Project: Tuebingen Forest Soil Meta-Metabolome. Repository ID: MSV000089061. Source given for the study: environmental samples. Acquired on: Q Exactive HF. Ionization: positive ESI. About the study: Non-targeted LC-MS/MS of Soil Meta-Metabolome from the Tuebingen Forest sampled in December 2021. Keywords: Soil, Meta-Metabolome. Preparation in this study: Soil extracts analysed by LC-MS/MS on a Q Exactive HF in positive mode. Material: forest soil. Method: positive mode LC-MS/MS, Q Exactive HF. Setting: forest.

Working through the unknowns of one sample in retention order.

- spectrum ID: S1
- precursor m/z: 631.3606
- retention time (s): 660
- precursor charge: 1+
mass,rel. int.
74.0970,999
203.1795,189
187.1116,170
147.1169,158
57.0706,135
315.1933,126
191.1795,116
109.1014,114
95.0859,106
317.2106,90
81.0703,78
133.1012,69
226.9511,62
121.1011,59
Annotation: Low-mass fragments fit 147.1169 C11H15+, 109.1014 C8H13+, 95.0859 C7H11+, 81.0703 C6H9+. No confident formula. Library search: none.

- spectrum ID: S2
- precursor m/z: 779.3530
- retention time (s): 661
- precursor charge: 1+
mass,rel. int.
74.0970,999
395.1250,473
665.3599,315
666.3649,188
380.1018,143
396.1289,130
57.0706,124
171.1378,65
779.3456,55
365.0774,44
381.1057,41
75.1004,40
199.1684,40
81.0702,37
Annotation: Low-mass fragments fit 171.1378 C10H19O2+, 74.0970 C4H12N+. No confident formula. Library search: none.

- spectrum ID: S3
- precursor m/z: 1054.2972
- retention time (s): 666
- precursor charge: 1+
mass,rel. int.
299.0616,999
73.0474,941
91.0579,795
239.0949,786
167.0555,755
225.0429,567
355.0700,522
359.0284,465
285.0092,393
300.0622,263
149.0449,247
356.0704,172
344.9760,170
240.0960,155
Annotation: Reads as siloxane background ion.

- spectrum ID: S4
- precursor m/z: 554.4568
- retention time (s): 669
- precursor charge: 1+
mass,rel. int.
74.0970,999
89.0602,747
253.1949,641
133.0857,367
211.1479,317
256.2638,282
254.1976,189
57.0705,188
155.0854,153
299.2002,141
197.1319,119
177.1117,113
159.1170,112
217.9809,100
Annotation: Low-mass fragments fit 159.1170 C12H15+, 155.0854 C12H11+, 89.0602 C4H9O2+. No confident formula. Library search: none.

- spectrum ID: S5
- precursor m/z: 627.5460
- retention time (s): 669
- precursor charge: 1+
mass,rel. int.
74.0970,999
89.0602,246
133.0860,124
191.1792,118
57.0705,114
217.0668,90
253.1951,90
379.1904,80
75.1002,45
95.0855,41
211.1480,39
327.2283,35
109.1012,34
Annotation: Low-mass fragments fit 89.0602 C4H9O2+. No confident formula. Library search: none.

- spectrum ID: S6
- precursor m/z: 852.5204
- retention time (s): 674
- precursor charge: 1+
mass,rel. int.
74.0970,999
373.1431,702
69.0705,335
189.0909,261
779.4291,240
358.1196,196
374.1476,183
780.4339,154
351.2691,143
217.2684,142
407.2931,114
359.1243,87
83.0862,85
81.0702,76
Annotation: Low-mass fragments fit 81.0702 C6H9+. No confident formula. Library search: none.

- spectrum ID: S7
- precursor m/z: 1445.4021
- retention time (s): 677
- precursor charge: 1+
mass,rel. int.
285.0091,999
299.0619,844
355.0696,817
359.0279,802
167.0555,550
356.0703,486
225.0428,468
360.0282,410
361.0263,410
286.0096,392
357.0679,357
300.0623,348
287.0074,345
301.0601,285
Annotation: Reads as siloxane background ion.

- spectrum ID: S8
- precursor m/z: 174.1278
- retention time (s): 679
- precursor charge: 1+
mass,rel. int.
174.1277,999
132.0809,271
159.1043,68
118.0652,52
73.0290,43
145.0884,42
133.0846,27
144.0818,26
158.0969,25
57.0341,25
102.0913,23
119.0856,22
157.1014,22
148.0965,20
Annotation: Likely 2,2,4-Trimethyl-1,2-dihydroquinoline, CC1=CC(C)(C)Nc2ccccc21 (C12H15N, [M+H]+).
Chance of each structure for C12H15N [M+H]+: 2,2,4-Trimethyl-1,2-dihydroquinoline, CC1=CC(C)(C)Nc2ccccc21 0.73 | other 0.27
Peak formulas, by exact mass: 174.1277 C12H16N+ precursor | 159.1043 C11H13N+• | 158.0969 C11H12N+ (CH4 lost) | 157.1014 C12H13+ (NH3 lost) | 145.0884 C10H11N+• | 144.0818 C10H10N+ (C2H6 lost) | 132.0809 C9H10N+ (C3H6 lost) | 119.0856 C9H11+ (C3H5N lost) | 118.0652 C8H8N+ (C4H8 lost)

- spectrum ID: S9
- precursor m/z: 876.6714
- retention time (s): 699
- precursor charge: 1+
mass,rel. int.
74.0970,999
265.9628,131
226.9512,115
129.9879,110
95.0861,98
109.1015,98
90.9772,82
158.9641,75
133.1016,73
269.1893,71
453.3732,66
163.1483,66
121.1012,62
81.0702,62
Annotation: Low-mass fragments fit 163.1483 C12H19+, 109.1015 C8H13+, 95.0861 C7H11+, 81.0702 C6H9+. No confident formula. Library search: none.

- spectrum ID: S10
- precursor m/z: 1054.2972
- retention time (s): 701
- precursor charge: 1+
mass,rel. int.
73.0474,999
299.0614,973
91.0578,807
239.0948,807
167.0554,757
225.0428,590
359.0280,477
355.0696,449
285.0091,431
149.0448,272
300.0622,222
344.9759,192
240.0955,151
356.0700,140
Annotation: Reads as siloxane background ion.

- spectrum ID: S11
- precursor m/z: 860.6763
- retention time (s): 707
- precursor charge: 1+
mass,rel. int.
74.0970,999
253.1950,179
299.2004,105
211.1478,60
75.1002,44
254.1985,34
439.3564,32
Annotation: Ion formula probably C55H90NO6+.
Peak formulas, by exact mass: 299.2004 C20H27O2+ | 253.1950 C19H25+ | 211.1478 C16H19+

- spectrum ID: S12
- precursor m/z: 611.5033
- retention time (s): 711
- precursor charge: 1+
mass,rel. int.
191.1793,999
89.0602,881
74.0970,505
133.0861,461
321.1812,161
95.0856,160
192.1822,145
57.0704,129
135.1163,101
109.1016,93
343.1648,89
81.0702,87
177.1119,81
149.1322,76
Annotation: Ion formula probably C40H67O4+.
Peak formulas, by exact mass: 191.1793 C14H23+ | 149.1322 C11H17+ | 135.1163 C10H15+ | 109.1016 C8H13+ | 95.0856 C7H11+ | 81.0702 C6H9+ | 57.0704 C4H9+

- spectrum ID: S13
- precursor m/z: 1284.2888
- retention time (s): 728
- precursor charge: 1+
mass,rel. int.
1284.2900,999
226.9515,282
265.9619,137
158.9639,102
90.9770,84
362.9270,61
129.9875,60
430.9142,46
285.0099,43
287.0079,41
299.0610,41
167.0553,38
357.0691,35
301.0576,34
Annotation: No confident formula. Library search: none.

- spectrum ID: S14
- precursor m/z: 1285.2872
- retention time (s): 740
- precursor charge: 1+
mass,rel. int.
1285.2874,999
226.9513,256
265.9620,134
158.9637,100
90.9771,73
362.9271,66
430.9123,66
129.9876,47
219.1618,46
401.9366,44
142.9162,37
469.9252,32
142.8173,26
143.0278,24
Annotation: No confident formula. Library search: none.

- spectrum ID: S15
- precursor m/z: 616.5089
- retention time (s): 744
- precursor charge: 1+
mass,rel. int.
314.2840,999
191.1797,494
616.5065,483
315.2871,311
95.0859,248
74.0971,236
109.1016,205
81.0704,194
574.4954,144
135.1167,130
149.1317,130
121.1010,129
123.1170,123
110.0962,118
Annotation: Low-mass fragments fit 135.1167 C10H15+, 123.1170 C9H15+, 110.0962 C7H12N+, 109.1016 C8H13+, 95.0859 C7H11+, 81.0704 C6H9+. No confident formula. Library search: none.

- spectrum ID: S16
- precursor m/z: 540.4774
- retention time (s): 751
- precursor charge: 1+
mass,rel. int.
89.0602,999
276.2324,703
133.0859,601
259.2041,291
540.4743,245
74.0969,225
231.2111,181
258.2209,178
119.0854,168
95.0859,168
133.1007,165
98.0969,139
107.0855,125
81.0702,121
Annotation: Low-mass fragments fit 119.0854 C9H11+, 107.0855 C8H11+, 98.0969 C6H12N+, 95.0859 C7H11+, 89.0602 C4H9O2+, 81.0702 C6H9+, 74.0969 C4H12N+. No confident formula. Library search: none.

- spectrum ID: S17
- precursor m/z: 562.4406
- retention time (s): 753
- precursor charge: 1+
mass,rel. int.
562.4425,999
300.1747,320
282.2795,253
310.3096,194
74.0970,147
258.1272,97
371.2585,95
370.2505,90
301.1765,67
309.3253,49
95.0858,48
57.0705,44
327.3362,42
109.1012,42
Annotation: Low-mass fragments fit 109.1012 C8H13+, 95.0858 C7H11+. No confident formula. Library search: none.

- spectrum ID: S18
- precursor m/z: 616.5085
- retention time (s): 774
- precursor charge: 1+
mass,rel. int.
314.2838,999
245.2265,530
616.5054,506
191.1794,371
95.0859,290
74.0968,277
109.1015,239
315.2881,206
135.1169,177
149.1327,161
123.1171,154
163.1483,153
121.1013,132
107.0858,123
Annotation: Candidate ion formulas, none certain: C42H66NO2+ (88% of fragment height). Under C42H66NO2+: fragment formulas: 314.2838 C22H36N+, 245.2265 C18H29+, 191.1794 C14H23+, 163.1483 C12H19+, 149.1327 C11H17+, 135.1169 C10H15+, 123.1171 C9H15+, 109.1015 C8H13+, 107.0858 C8H11+, 95.0859 C7H11+. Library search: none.

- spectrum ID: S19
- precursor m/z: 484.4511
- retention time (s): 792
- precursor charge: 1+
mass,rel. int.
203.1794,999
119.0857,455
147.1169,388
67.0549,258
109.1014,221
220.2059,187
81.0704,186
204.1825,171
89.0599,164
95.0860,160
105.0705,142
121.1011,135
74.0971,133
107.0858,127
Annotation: Candidate ion formulas, none certain: C33H58NO+ (73% of fragment height). If right, neutral C33H57NO, [M+H]+. Under C33H58NO+: fragments: 220.2059 C15H26N+, 203.1794 C15H23+, 147.1169 C11H15+, 119.0857 C9H11+, 109.1014 C8H13+, 107.0858 C8H11+, 105.0705 C8H9+, 95.0860 C7H11+, 81.0704 C6H9+, 74.0971 C4H12N+, 67.0549 C5H7+. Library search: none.

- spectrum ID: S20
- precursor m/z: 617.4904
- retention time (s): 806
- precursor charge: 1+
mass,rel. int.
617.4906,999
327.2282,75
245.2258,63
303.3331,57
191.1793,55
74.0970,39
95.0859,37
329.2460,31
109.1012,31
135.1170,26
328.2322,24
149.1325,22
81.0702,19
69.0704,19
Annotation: Low-mass fragments fit 149.1325 C11H17+, 135.1170 C10H15+, 109.1012 C8H13+, 95.0859 C7H11+, 81.0702 C6H9+, 69.0704 C5H9+. No confident formula. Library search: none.

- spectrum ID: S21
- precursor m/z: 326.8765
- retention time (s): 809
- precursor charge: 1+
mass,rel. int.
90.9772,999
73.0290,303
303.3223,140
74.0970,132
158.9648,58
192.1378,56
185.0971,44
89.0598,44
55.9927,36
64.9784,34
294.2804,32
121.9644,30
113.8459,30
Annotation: Low-mass fragments fit 74.0970 C4H12N+, 73.0290 C3H5O2+. No confident formula. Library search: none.

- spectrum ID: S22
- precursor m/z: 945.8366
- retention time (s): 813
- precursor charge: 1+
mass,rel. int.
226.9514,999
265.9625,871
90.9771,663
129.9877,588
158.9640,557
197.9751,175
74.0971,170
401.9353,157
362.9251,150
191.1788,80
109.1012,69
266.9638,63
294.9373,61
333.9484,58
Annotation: Low-mass fragments fit 109.1012 C8H13+. No confident formula. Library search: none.
